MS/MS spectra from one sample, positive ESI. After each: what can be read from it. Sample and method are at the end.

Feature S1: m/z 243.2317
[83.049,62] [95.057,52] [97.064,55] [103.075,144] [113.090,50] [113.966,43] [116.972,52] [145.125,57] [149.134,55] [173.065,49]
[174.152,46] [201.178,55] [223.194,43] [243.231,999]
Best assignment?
C15H31O2+; most likely C15H30O2 as [M+H]+. No structure assigned. Retention 7.3 min.

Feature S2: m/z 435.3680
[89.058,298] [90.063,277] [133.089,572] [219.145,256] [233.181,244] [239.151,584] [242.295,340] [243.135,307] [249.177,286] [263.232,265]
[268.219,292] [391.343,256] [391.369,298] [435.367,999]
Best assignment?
Best ion formula, uncertain: C24H51O6+. This scan alone may not settle the call. Some main peaks are unassigned, so the spectrum may be mixed. Retention 7.4 min.

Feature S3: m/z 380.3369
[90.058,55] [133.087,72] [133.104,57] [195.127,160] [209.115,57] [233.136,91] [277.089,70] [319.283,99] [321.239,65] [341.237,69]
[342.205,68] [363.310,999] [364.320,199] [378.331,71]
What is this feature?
Likely 3,6,9,12-Tetraoxatetracosan-1-ol, CCCCCCCCCCCCOCCOCCOCCOCCO or a close isomer (C20H42O5, [M+NH4]+). Estimated probability 0.81. Retention 6.7 min.
Assigned peaks: 319.283 C18H39O4+ loss of C2H7NO; 363.310 C20H43O5+ loss of NH3
Ranked candidates for C20H42O5 [M+NH4]+: 0.81 3,6,9,12-Tetraoxatetracosan-1-ol, CCCCCCCCCCCCOCCOCCOCCOCCO; 0.19 none of these

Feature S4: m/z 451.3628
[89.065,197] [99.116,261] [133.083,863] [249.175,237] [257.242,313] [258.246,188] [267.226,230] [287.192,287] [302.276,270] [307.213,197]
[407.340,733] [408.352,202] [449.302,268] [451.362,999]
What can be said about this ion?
Best ion formula, uncertain: C24H51O7+. Some main peaks are unassigned, so the spectrum may be mixed. Retention 6.7 min.

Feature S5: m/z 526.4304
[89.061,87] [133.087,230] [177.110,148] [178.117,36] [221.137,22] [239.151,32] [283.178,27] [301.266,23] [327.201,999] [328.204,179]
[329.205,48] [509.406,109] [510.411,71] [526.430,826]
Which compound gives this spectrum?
C27H60NO8+; most likely C27H56O8 as [M+NH4]+. No structure assigned. Likely class: Organooxygen compounds. Estimated probability 0.88. Retention 6.9 min.
Assigned peaks: 327.201 C14H31O8+ loss of C13H29N; 509.406 C27H57O8+ loss of NH3; 526.430 C27H60NO8+ (precursor)

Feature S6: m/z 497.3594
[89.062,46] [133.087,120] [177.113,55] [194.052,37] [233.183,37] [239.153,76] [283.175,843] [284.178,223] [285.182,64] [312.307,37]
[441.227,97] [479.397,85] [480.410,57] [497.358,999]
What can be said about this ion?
Composition C30H50NaO4+; not identified further. Another ion of the same compound would help confirm this. Retention 7.3 min.

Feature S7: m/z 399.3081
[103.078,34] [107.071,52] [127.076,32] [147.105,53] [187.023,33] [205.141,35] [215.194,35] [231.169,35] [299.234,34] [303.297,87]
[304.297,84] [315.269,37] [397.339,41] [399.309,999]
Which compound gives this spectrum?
Best ion formula, uncertain: C21H44NaO5+. Another ion of the same compound would help confirm this. Retention 6.8 min.

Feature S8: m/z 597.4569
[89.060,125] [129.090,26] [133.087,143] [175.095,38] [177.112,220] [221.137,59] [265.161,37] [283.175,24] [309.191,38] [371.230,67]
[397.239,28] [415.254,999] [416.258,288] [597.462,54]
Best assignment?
C31H65O10+; most likely C31H64O10 as [M+H]+. No structure assigned. Estimated probability 0.80. Retention 6.9 min.
Assigned peaks: 89.060 C4H9O2+; 133.087 C6H13O3+; 177.112 C8H17O4+; 221.137 C10H21O5+; 371.230 C16H35O9+; 415.254 C18H39O10+ loss of C13H26; 597.462 C31H65O10+ (precursor)
Ranked candidates for C31H64O10 [M+H]+: 0.07 CCCCCCCC(CCCCC)OCCOCCOCCOCCOCCOCCOCCOCCOCCO; 0.06 CCCCCCCCCCCC(C)OCCOCCOCCOCCOCCOCCOCCOCCOCCO (in silico); 0.05 CCCCCCCCCCCCCOCCOCCOCCOCCOCCOCCOCCOCCOCCO; 0.82 none of these

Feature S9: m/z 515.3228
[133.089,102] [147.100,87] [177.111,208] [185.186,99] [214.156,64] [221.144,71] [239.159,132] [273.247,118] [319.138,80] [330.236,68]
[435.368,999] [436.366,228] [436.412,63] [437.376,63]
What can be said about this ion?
Tentatively CCCCCCCCCCCCCCOCCOCCOCCOCCOCCOS(=O)(=O)O or a related isomer (C24H50O9S, [M+H]+). Likely class: Organic sulfuric acids and derivatives. This scan alone may not settle the call. Estimated probability 0.56. Retention 7.1 min.
Assigned peaks: 147.100 C7H15O3+; 177.111 C8H17O4+; 435.368 C24H51O6+ loss of SO3
Ranked candidates for C24H50O9S [M+H]+: 0.56 CCCCCCCCCCCCCCOCCOCCOCCOCCOCCOS(=O)(=O)O; 0.44 none of these

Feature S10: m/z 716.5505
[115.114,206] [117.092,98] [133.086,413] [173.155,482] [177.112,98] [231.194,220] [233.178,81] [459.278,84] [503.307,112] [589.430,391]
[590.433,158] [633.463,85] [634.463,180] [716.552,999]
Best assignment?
Best ion formula, uncertain: C36H78NO12+. This scan alone may not settle the call. Estimated probability 0.73. Retention 7.2 min.
Assigned peaks: 117.092 C6H13O2+; 133.086 C6H13O3+; 173.155 C10H21O2+; 177.112 C8H17O4+; 231.194 C13H27O3+; 459.278 C20H43O11+; 503.307 C22H47O12+; 716.552 C36H78NO12+ (precursor)
Ranked candidates for C36H74O12 [M+NH4]+: 0.13 CCCCCCCCCCCCCCOCCOCCOCCOCCOCCOCCOCCOCCOCCOCCOCCO; 0.87 none of these

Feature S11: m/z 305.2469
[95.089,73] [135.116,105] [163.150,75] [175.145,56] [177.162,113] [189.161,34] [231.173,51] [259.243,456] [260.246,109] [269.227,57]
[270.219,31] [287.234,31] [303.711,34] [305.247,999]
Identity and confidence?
C20H33O2+; most likely C20H32O2 as [M+H]+. No structure assigned. Estimated probability 0.89. Retention 7.3 min.
Assigned peaks: 135.116 C10H15+ loss of C10H18O2; 177.162 C13H21+ loss of C7H12O2; 231.173 C16H23O+ loss of C4H10O; 259.243 C19H31+ loss of CH2O2; 269.227 C20H29+ loss of 2 H2O; 287.234 C20H31O+ loss of H2O; 305.247 C20H33O2+ (precursor)
Ranked candidates for C20H32O2 [M+H]+: 0.23 8-Abietenic acid, CC(C)C1CCC2=C(CCC3C(C)(C(=O)O)CCCC23C)C1; 0.07 Dihydroisopimaric acid, CCC1(C)CCC2C(=CCC3C(C)(C(=O)O)CCCC23C)C1; 0.70 none of these

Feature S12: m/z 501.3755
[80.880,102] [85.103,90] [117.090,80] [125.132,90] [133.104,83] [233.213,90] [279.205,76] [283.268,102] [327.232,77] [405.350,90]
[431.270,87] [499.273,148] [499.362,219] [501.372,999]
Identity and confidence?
Best ion formula, uncertain: C26H54NaO7+. Another ion of the same compound would help confirm this. Retention 7.4 min.

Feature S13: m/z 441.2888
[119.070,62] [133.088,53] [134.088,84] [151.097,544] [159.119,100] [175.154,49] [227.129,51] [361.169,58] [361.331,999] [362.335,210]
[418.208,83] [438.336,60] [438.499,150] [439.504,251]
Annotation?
Tentatively 2-[2-(2-pentadecoxyethoxy)ethoxy]ethyl hydrogen sulfate, CCCCCCCCCCCCCCCOCCOCCOCCOS(=O)(=O)O or a related isomer (C21H44O7S, [M+H]+). This scan alone may not settle the call. Estimated probability 0.55. Retention 7.5 min.
Assigned peaks: 119.070 C5H11O3+; 151.097 C6H15O4+; 159.119 C9H19S+; 227.129 C12H19O4+; 361.331 C21H45O4+ loss of SO3
Ranked candidates for C21H44O7S [M+H]+: 0.55 2-[2-(2-pentadecoxyethoxy)ethoxy]ethyl hydrogen sulfate, CCCCCCCCCCCCCCCOCCOCCOCCOS(=O)(=O)O; 0.45 none of these

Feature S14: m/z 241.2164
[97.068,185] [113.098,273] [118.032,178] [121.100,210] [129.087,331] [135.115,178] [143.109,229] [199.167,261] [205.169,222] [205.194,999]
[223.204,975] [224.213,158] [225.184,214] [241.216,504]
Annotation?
C15H29O2+; most likely C15H28O2 as [M+H]+. No structure assigned. Estimated probability 0.86. Retention 6.9 min.
Assigned peaks: 121.100 C9H13+ loss of C6H16O2; 199.167 C12H23O2+ loss of C3H6; 205.194 C15H25+ loss of 2 H2O; 223.204 C15H27O+ loss of H2O; 225.184 C14H25O2+ loss of CH4; 241.216 C15H29O2+ (precursor)
Ranked candidates for C15H28O2 [M+H]+: 0.13 Cyclopentadecanolide, O=C1CCCCCCCCCCCCCCO1; 0.03 13,14-dimethyl-oxacyclotetradecan-2-one, CC1CCCCCCCCCCC(=O)OC1C; 0.84 none of these

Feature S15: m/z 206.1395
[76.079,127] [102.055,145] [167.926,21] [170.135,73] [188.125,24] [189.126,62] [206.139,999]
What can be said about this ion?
Composition C9H20NO4+; not identified further. This scan alone may not settle the call. Retention 7.2 min.

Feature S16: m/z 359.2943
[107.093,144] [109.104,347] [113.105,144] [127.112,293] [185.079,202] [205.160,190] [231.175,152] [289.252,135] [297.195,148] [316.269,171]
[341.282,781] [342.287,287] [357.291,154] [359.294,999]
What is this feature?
Best ion formula, uncertain: C24H39O2+. Retention 6.8 min.

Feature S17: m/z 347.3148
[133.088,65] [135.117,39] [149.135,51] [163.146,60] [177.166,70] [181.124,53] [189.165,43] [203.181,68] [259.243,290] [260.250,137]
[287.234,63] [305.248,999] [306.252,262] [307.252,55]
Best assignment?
Composition C20H43O4+; not identified further. Some main peaks are unassigned, so the spectrum may be mixed. Retention 7.4 min.

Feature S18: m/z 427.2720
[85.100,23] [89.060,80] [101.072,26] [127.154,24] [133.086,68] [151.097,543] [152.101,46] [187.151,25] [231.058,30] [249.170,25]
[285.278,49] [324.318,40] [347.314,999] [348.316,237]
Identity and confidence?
Tentatively 2-[2-(2-tetradecoxyethoxy)ethoxy]ethyl hydrogen sulfate, CCCCCCCCCCCCCCOCCOCCOCCOS(=O)(=O)O or a related isomer (C20H42O7S, [M+H]+). Likely class: Organic sulfuric acids and derivatives. Estimated probability 0.62. Retention 7.0 min.
Assigned peaks: 89.060 C4H9O2+; 133.086 C6H13O3+; 151.097 C6H15O4+; 285.278 C18H37O2+ loss of C2H6O5S; 347.314 C20H43O4+ loss of SO3
Ranked candidates for C20H42O7S [M+H]+: 0.62 2-[2-(2-tetradecoxyethoxy)ethoxy]ethyl hydrogen sulfate, CCCCCCCCCCCCCCOCCOCCOCCOS(=O)(=O)O; 0.38 none of these

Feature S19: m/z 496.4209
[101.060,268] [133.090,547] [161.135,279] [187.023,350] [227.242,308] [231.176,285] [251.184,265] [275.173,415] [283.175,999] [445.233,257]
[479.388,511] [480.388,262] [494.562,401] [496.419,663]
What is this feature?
Best ion formula, uncertain: C26H58NO7+. Retention 7.3 min.

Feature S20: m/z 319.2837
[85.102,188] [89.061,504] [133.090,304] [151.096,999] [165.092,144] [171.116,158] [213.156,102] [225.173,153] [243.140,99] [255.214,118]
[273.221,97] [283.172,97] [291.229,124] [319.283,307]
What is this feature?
Tentatively Triethylene Glycol Monododecyl Ether, CCCCCCCCCCCCOCCOCCOCCO or a related isomer (C18H38O4, [M+H]+). Likely class: Organooxygen compounds. Estimated probability 0.52. Retention 6.7 min.
Assigned peaks: 85.102 C6H13+; 151.096 C6H15O4+ loss of C12H24; 319.283 C18H39O4+ (precursor)
Ranked candidates for C18H38O4 [M+H]+: 0.52 Triethylene Glycol Monododecyl Ether, CCCCCCCCCCCCOCCOCCOCCO; 0.03 2-[2-(2-dodecan-2-yloxyethoxy)ethoxy]ethanol, CCCCCCCCCCC(C)OCCOCCOCCO; 0.45 none of these

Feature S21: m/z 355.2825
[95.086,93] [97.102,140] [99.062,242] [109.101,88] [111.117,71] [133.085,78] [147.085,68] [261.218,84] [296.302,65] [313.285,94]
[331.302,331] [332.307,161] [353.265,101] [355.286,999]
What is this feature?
Best ion formula, uncertain: C21H39O4+. This scan alone may not settle the call. Retention 7.1 min.

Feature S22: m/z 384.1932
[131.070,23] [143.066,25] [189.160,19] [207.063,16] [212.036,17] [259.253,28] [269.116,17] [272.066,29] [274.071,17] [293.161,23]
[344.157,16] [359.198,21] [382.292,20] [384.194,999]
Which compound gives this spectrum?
Best ion formula, uncertain: C24H27NNaO2+. Another ion of the same compound would help confirm this. Retention 7.4 min.

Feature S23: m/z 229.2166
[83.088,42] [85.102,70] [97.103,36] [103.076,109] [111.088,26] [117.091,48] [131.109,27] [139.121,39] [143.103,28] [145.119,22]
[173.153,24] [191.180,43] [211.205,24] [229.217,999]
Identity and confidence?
Composition C14H29O2+; not identified further. Retention 7.0 min.

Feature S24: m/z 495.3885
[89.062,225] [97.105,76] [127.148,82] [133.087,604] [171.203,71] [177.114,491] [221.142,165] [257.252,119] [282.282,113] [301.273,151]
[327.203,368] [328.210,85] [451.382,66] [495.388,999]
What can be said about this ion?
Best ion formula, uncertain: C26H55O8+. This scan alone may not settle the call. Retention 6.7 min.

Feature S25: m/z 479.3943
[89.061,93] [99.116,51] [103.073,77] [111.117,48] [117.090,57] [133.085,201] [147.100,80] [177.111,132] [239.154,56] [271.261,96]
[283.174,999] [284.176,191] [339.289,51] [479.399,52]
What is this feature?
C26H55O7+; most likely C26H54O7 as [M+H]+. No structure assigned. Estimated probability 0.80. Retention 7.3 min.
Assigned peaks: 99.116 C7H15+; 111.117 C8H15+; 117.090 C6H13O2+; 147.100 C7H15O3+; 271.261 C17H35O2+; 283.174 C12H27O7+ loss of C14H28; 479.399 C26H55O7+ (precursor)
Ranked candidates for C26H54O7 [M+H]+: 0.38 3,6,9,12,15,18-Hexaoxadotriacontan-1-ol, CCCCCCCCCCCCCCOCCOCCOCCOCCOCCOCCO; 0.06 CCCCCCCCCCCCOCC(C)OCC(C)OCCOCCOCCOCCO; 0.05 CCCCCCCCCCOCCOCCOCCOCCOCCOCCCCCCO; 0.04 CCCCCCCCCCCCCCOCOCCCOCCOCCOCCOCCO; 0.47 none of these

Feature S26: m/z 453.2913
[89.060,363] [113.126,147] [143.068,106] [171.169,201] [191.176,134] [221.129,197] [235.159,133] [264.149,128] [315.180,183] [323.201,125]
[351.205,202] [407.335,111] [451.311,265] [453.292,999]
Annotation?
Small ions: 89.060 C4H9O2+. Commonly read as 89.060 (polyethylene glycol unit), though other structures fit. No formula scored well. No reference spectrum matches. Retention 6.8 min.

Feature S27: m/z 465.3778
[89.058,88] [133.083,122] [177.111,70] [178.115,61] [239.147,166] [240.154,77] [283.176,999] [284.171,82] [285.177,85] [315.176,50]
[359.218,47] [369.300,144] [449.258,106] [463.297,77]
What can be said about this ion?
Best ion formula, uncertain: C25H53O7+. Estimated probability 0.66. Retention 7.0 min.
Assigned peaks: 239.147 C10H23O6+; 283.176 C12H27O7+ loss of C13H26; 369.300 C22H41O4+ loss of C3H12O3
Ranked candidates for C25H52O7 [M+H]+: 0.13 CCCCCCCCCCCCCOCCOCCOCCOCCOCCOCCO; 0.10 CCCCCCCCC(CCCC)OCCOCCOCCOCCOCCOCCO; 0.09 CCCCCCCC(CCCCC)OCCOCCOCCOCCOCCOCCO; 0.04 CCCCCCC(CCCCC)COCCOCCOCCOCCOCCOCCO; 0.03 CC(C)CCCCCCCCCCOCCOCCOCCOCCOCCOCCO; 0.61 none of these

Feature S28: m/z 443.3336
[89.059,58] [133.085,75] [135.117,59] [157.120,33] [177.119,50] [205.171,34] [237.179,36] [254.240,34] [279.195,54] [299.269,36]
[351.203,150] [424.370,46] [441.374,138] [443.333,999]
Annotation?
Best ion formula, uncertain: C23H48NaO6+. Another ion of the same compound would help confirm this. Retention 6.8 min.

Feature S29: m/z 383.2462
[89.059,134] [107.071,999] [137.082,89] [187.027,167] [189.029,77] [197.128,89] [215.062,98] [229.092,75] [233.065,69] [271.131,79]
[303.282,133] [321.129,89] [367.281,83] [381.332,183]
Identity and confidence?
Likely 2-(2-tetradecoxyethoxy)ethyl hydrogen sulfate, CCCCCCCCCCCCCCOCCOCCOS(=O)(=O)O or a close isomer (C18H38O6S, [M+H]+). Likely class: Organic sulfuric acids and derivatives. This scan alone may not settle the call. Estimated probability 0.70. Retention 6.9 min.
Assigned peaks: 89.059 C4H9O2+; 107.071 C4H11O3+; 137.082 C5H13O4+; 187.027 C4H11O6S+ loss of C14H28
Ranked candidates for C18H38O6S [M+H]+: 0.70 2-(2-tetradecoxyethoxy)ethyl hydrogen sulfate, CCCCCCCCCCCCCCOCCOCCOS(=O)(=O)O; 0.30 none of these

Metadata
Organism: Homo sapiens
Acquired on: maXis
Preparation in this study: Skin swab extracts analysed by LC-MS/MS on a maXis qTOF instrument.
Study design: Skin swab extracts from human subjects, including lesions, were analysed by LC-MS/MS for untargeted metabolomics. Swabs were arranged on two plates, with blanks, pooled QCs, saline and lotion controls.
This injection: material: skin swab extract
Dataset: skin swabs
Repository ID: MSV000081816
